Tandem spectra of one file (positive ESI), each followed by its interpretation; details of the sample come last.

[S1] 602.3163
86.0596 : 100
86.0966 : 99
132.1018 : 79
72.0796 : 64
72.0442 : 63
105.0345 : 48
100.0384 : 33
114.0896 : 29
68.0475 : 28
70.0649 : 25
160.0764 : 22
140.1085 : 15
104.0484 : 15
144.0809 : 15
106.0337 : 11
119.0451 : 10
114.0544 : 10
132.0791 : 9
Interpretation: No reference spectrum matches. No formula scored well. By mass alone: 86.0966 C5H12N+, 86.0596 C4H8NO+, 72.0796 C4H10N+, 72.0442 C3H6NO+, 70.0649 C4H8N+. Elutes at 100 s.

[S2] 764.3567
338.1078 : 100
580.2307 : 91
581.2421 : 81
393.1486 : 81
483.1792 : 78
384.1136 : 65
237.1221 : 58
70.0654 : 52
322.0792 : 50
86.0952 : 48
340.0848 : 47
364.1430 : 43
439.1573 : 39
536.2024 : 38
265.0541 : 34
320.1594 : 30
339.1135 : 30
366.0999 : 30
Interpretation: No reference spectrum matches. No formula scored well. By mass alone: 86.0952 C5H12N+, 70.0654 C4H8N+. Elutes at 106 s.

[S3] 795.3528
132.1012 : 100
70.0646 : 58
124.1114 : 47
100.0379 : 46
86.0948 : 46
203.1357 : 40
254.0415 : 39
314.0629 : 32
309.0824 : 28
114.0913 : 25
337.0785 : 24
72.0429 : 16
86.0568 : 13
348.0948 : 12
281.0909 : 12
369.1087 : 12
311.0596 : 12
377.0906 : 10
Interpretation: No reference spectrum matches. No formula scored well. By mass alone: 86.0948 C5H12N+, 72.0429 C3H6NO+, 70.0646 C4H8N+. Elutes at 126 s.

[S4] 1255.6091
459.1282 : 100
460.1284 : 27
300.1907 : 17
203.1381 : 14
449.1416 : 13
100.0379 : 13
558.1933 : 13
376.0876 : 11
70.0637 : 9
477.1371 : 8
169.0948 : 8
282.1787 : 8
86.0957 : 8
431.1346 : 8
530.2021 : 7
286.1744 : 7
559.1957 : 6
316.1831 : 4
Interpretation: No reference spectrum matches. No formula scored well. By mass alone: 86.0957 C5H12N+, 70.0637 C4H8N+. Elutes at 130 s.

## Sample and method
Source: Antarctic bacteria
Mass spectrometer: Agilent QTOF
Preparation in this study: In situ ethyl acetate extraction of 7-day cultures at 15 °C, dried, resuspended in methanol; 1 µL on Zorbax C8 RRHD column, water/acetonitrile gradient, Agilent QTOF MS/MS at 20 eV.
Medium: IMA
Title: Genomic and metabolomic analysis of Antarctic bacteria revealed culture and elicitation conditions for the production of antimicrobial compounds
